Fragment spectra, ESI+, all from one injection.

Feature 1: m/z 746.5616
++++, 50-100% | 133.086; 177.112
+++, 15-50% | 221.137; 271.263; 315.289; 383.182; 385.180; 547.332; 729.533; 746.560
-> Tentative composition C37H80NO13+. (p = 0.61). Eluted at 9.3 min.
Peaks:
  m/z 746.560 C37H80NO13+ precursor
  m/z 729.533 C37H77O13+ loss of NH3
  m/z 547.332 C24H51O13+
  m/z 315.289 C19H39O3+
  m/z 271.263 C17H35O2+
  m/z 221.137 C10H21O5+
  m/z 177.112 C8H17O4+
  m/z 133.086 C6H13O3+
Possible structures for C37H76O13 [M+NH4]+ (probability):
  CCCCCCCCCCCCCOCCOCCOCCOCCOCCOCCOCCOCCOCCOCCOCCOCCO: 0.34
  CC(C)CCCCCCCCCCOCCOCCOCCOCCOCCOCCOCCOCCOCCOCCOCCOCCO: 0.08
  not listed: 0.58

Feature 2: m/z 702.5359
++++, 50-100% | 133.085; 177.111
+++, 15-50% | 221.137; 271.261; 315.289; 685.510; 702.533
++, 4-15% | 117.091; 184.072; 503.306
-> Likely formula C35H72O12 ([M+NH4]+, ion C35H76NO12+). Class: Organooxygen compounds. (p = 0.79). Eluted at 9.3 min.
Peaks:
  m/z 702.533 C35H76NO12+ precursor
  m/z 685.510 C35H73O12+ loss of NH3
  m/z 503.306 C22H47O12+
  m/z 315.289 C19H39O3+
  m/z 271.261 C17H35O2+
  m/z 221.137 C10H21O5+
  m/z 177.111 C8H17O4+
  m/z 133.085 C6H13O3+
  m/z 117.091 C6H13O2+
Possible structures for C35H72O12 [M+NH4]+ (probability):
  CCCCCCCCCCCCCOCCOCCOCCOCCOCCOCCOCCOCCOCCOCCOCCO: 0.32
  CC(C)CCCCCCCCCCOCCOCCOCCOCCOCCOCCOCCOCCOCCOCCOCCO: 0.04
  not listed: 0.64

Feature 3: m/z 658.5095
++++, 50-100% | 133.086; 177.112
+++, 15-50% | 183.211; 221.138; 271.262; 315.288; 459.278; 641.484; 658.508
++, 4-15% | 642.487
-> Tentatively C13-Alcohol-10-ethoxylate, CCCCCCCCCCCCCOCCOCCOCCOCCOCCOCCOCCOCCOCCOCCO or a related isomer (C33H68O11, [M+NH4]+). Class: Organooxygen compounds. (p = 0.52). Eluted at 9.3 min.
Peaks:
  m/z 658.508 C33H72NO11+ precursor
  m/z 641.484 C33H69O11+ loss of NH3
  m/z 459.278 C20H43O11+
  m/z 315.288 C19H39O3+
  m/z 271.262 C17H35O2+
  m/z 221.138 C10H21O5+
  m/z 183.211 C13H27+
  m/z 177.112 C8H17O4+
  m/z 133.086 C6H13O3+
Possible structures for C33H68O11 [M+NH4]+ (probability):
  C13-Alcohol-10-ethoxylate, CCCCCCCCCCCCCOCCOCCOCCOCCOCCOCCOCCOCCOCCOCCO: 0.41
  CC(C)CCCCCCCCCCOCCOCCOCCOCCOCCOCCOCCOCCOCCOCCO: 0.04
  not listed: 0.55

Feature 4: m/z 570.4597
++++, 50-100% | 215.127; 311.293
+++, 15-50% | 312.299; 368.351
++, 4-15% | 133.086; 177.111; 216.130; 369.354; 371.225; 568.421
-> Likely formula C29H60O9 ([M+NH4]+, ion C29H64NO9+). This scan alone may not settle the call. (p = 0.91). Eluted at 9.3 min.
Peaks:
  m/z 371.225 C16H35O9+
  m/z 311.293 C20H39O2+
  m/z 215.127 C11H19O4+
  m/z 177.111 C8H17O4+
  m/z 133.086 C6H13O3+
Possible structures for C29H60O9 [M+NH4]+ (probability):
  CCCCCCCCCCCCCOCCOCCOCCOCCOCCOCCOCCOCCO: 0.25
  CC(C)CCCCCCCCCCOCCOCCOCCOCCOCCOCCOCCOCCO: 0.09
  not listed: 0.66

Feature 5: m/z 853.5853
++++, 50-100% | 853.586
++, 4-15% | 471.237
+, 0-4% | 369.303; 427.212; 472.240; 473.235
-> The ion is C42H86NaO15+. This ion alone may not settle the call. Eluted at 9.6 min.

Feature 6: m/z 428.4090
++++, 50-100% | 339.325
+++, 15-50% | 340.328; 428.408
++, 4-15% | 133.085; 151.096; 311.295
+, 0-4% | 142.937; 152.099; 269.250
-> Likely formula C26H54NO3 ([M]+, ion C26H54NO3+). (p = 0.79). Eluted at 9.6 min.
Peaks:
  m/z 428.408 C26H54NO3+ precursor
  m/z 339.325 C22H43O2+ loss of C4H11NO
  m/z 311.295 C20H39O2+
Possible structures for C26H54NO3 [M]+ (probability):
  CCCCCCCCCCCCCCCCCCCC(=O)OCC[N+](C)(C)CCO (in silico): 0.17
  not listed: 0.83

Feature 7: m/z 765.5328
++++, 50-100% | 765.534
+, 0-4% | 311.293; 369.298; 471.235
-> Likely formula C38H78O13 ([M+Na]+, ion C38H78NaO13+). This ion alone may not settle the call. (p = 0.89). Eluted at 9.7 min.
Peaks:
  m/z 765.534 C38H78NaO13+ precursor
  m/z 311.293 C20H39O2+

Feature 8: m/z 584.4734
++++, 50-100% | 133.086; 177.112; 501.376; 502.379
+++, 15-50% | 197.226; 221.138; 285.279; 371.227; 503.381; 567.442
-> Tentatively CCCCCCCCCCCCCCOCCOCCOCCOCCOCCOCCOCCOCCO or a related isomer (C30H62O9, [M+NH4]+). Class: Organooxygen compounds. (p = 0.51). Eluted at 9.8 min.
Peaks:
  m/z 567.442 C30H63O9+ loss of NH3
  m/z 371.227 C16H35O9+
  m/z 285.279 C18H37O2+
  m/z 221.138 C10H21O5+
  m/z 197.226 C14H29+
  m/z 177.112 C8H17O4+
  m/z 133.086 C6H13O3+
Possible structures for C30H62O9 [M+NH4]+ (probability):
  CCCCCCCCCCCCCCOCCOCCOCCOCCOCCOCCOCCOCCO: 0.41
  not listed: 0.59

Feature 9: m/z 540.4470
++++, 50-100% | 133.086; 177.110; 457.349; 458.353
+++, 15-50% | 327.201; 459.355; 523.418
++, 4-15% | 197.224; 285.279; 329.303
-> Likely formula C28H58O8 ([M+NH4]+, ion C28H62NO8+). (p = 0.99). Eluted at 9.9 min.
Peaks:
  m/z 523.418 C28H59O8+ loss of NH3
  m/z 327.201 C14H31O8+
  m/z 285.279 C18H37O2+
  m/z 197.224 C14H29+
Possible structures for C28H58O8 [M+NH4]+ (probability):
  CCCCCCCCCCCCCCOCCOCCOCCOCCOCCOCCOCCO: 0.49
  not listed: 0.51

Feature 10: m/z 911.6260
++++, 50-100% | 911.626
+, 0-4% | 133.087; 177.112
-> Likely formula C45H92O16 ([M+Na]+, ion C45H92NaO16+). This ion alone may not settle the call. (p = 0.85). Eluted at 10.0 min.
Peaks:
  m/z 911.626 C45H92NaO16+ precursor
  m/z 177.112 C8H17O4+
  m/z 133.087 C6H13O3+

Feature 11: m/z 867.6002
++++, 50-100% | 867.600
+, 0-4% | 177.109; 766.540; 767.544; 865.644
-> Tentatively CCCCCCCCCCCCCCCOCCOCCOCCOCCOCCOCCOCCOCCOCCOCCOCCOCCOCCOCCO or a related isomer (C43H88O15, [M+Na]+). This scan alone may not settle the call. (p = 0.52). Eluted at 10.1 min.
Possible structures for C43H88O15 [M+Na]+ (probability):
  CCCCCCCCCCCCCCCOCCOCCOCCOCCOCCOCCOCCOCCOCCOCCOCCOCCOCCOCCO: 0.52
  not listed: 0.48

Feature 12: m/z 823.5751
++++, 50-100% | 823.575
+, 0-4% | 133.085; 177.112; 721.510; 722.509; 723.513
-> Likely formula C41H84O14 ([M+Na]+, ion C41H84NaO14+). Class: Organooxygen compounds. This ion alone may not settle the call. (p = 0.78). Eluted at 10.1 min.
Peaks:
  m/z 823.575 C41H84NaO14+ precursor
  m/z 177.112 C8H17O4+
  m/z 133.085 C6H13O3+

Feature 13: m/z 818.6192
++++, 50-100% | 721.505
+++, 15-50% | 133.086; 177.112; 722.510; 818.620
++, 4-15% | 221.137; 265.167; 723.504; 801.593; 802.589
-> Likely formula C41H84O14 ([M+NH4]+, ion C41H88NO14+). This scan alone may not settle the call. (p = 0.84). Eluted at 10.1 min.
Peaks:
  m/z 818.620 C41H88NO14+ precursor
  m/z 802.589 C40H84NO14+ loss of CH4
  m/z 801.593 C41H85O14+ loss of NH3
  m/z 221.137 C10H21O5+
  m/z 177.112 C8H17O4+
  m/z 133.086 C6H13O3+
Possible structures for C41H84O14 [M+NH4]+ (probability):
  CCCCCCCCCCCCCCCOCCOCCOCCOCCOCCOCCOCCOCCOCCOCCOCCOCCOCCO: 0.31
  not listed: 0.69

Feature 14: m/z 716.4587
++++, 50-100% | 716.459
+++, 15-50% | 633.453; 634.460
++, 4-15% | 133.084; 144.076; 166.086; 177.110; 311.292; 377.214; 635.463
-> Tentative composition C34H70NO12S+. This scan alone may not settle the call. (p = 0.73). Eluted at 10.1 min.
Peaks:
  m/z 716.459 C34H70NO12S+ precursor
  m/z 634.460 C33H64NO10+ loss of CH6O2S
  m/z 633.453 C34H65O10+ loss of H5NO2S
  m/z 311.292 C20H39O2+
  m/z 177.110 C8H17O4+
  m/z 166.086 C9H12NO2+
  m/z 133.084 C6H13O3+

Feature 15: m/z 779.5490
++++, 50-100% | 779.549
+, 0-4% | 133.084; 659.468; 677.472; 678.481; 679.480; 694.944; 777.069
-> Tentatively CCCCCCCCCCCCCCCOCCOCCOCCOCCOCCOCCOCCOCCOCCOCCOCCOCCO or a related isomer (C39H80O13, [M+Na]+). Class: Organooxygen compounds. This ion alone may not settle the call. (p = 0.51). Eluted at 10.1 min.
Peaks:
  m/z 779.549 C39H80NaO13+ precursor
  m/z 133.084 C6H13O3+

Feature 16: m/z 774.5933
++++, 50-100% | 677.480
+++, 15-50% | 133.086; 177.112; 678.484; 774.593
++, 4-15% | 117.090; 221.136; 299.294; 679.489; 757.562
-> The ion is C39H84NO13+. (p = 0.93). Eluted at 10.1 min.
Peaks:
  m/z 774.593 C39H84NO13+ precursor
  m/z 757.562 C39H81O13+ loss of NH3
  m/z 299.294 C19H39O2+
  m/z 221.136 C10H21O5+
  m/z 177.112 C8H17O4+
  m/z 133.086 C6H13O3+
  m/z 117.090 C6H13O2+

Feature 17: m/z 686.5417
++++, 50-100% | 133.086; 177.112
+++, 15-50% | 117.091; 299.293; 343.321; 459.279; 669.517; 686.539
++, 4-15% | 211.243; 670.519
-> Likely formula C35H72O11 ([M+NH4]+, ion C35H76NO11+). This scan alone may not settle the call. (p = 0.76). Eluted at 10.2 min.
Peaks:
  m/z 686.539 C35H76NO11+ precursor
  m/z 669.517 C35H73O11+ loss of NH3
  m/z 459.279 C20H43O11+
  m/z 343.321 C21H43O3+
  m/z 299.293 C19H39O2+
  m/z 211.243 C15H31+
  m/z 177.112 C8H17O4+
  m/z 133.086 C6H13O3+
  m/z 117.091 C6H13O2+
Possible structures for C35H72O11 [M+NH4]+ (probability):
  CCCCCCCCCCCCCCCOCCOCCOCCOCCOCCOCCOCCOCCOCCOCCO: 0.33
  not listed: 0.67

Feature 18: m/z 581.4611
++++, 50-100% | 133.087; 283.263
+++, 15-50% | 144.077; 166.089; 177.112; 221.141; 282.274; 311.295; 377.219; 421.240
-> Tentative composition C31H65O9+. (p = 0.69). Eluted at 10.3 min.
Peaks:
  m/z 311.295 C20H39O2+
  m/z 283.263 C18H35O2+
Possible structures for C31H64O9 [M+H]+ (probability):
  CCCCCCCCCCCCCCCOCCOCCOCCOCCOCCOCCOCCOCCO: 0.49
  not listed: 0.51

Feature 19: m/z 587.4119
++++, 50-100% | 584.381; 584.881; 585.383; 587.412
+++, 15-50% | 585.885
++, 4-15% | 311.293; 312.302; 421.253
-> The ion is C30H60NaO9+. This ion alone may not settle the call. Some main peaks are unassigned, so the spectrum may be mixed. Eluted at 10.3 min.

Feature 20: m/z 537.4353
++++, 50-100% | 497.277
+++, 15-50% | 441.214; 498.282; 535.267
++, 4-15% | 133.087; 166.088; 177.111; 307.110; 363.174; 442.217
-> Tentative composition C29H61O8+. This scan alone may not settle the call. Some main peaks are unassigned, so the spectrum may be mixed. Eluted at 10.4 min.

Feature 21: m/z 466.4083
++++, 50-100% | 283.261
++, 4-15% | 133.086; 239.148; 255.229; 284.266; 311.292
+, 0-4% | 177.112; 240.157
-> The ion is C25H56NO6+. This scan alone may not settle the call. Some main peaks are unassigned, so the spectrum may be mixed. Eluted at 10.4 min.

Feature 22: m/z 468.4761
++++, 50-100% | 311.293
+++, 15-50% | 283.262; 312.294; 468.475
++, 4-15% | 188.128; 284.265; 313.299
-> Likely formula C30H62NO2 ([M]+, ion C30H62NO2+). This scan alone may not settle the call. (p = 0.75). Eluted at 10.5 min.
Peaks:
  m/z 468.475 C30H62NO2+ precursor
  m/z 311.293 C20H39O2+
  m/z 283.262 C18H35O2+
Possible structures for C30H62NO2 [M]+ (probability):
  CCCCCCCCCCCCCCCC(=O)OCC[N+](C)(C)CCCCCCCCCC (in silico): 0.08
  tributyl(2-hexadecanoyloxyethyl)azanium, CCCCCCCCCCCCCCCC(=O)OCC[N+](CCCC)(CCCC)CCCC: 0.08
  not listed: 0.84

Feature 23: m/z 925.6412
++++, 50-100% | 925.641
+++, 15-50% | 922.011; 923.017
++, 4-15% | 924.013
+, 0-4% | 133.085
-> Tentative composition C46H94NaO16+. This ion alone may not settle the call. Eluted at 10.5 min.

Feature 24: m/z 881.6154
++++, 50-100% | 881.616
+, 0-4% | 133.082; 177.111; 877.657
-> The ion is C44H90NaO15+. This ion alone may not settle the call. Eluted at 10.5 min.

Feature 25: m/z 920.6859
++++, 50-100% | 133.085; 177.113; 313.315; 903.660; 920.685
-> Tentatively CCCCCCCCCCCCCCCCOCCOCCOCCOCCOCCOCCOCCOCCOCCOCCOCCOCCOCCOCCOCCO or a related isomer (C46H94O16, [M+NH4]+). Class: Organooxygen compounds. (p = 0.52). Eluted at 10.5 min.
Peaks:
  m/z 920.685 C46H98NO16+ precursor
  m/z 903.660 C46H95O16+ loss of NH3
  m/z 177.113 C8H17O4+
  m/z 133.085 C6H13O3+
Possible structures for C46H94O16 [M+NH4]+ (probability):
  CCCCCCCCCCCCCCCCOCCOCCOCCOCCOCCOCCOCCOCCOCCOCCOCCOCCOCCOCCOCCO: 0.24
  not listed: 0.76

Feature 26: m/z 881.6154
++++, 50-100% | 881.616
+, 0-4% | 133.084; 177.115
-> Tentative composition C44H90NaO15+. This ion alone may not settle the call. Eluted at 10.5 min.

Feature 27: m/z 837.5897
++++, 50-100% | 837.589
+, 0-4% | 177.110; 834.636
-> Tentative composition C42H86NaO14+. This ion alone may not settle the call. Eluted at 10.5 min.

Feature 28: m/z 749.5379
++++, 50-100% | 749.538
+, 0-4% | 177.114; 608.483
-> The ion is C38H78NaO12+. This ion alone may not settle the call. Eluted at 10.6 min.

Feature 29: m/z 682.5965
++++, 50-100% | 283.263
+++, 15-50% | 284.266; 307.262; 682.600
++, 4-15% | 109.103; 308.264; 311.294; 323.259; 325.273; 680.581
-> Tentative composition C41H80NO6+. (p = 0.58). Eluted at 10.7 min.
Peaks:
  m/z 682.600 C41H80NO6+ precursor
  m/z 325.273 C20H37O3+
  m/z 323.259 C20H35O3+
  m/z 311.294 C20H39O2+
  m/z 307.262 C20H35O2+
  m/z 283.263 C18H35O2+

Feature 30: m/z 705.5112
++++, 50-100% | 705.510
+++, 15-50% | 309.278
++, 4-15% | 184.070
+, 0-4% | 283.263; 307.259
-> Likely formula C36H74O11 ([M+Na]+, ion C36H74NaO11+). This ion alone may not settle the call. (p = 0.84). Eluted at 10.7 min.
Peaks:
  m/z 705.510 C36H74NaO11+ precursor
  m/z 307.259 C18H36NaO2+
  m/z 283.263 C18H35O2+

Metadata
Study organism: Homo sapiens
MS platform: maXis
Preparation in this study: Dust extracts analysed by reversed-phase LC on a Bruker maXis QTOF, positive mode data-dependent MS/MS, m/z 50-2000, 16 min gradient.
Material: child mattress dust
Health: asthma
Title: Mattress Dust
Repository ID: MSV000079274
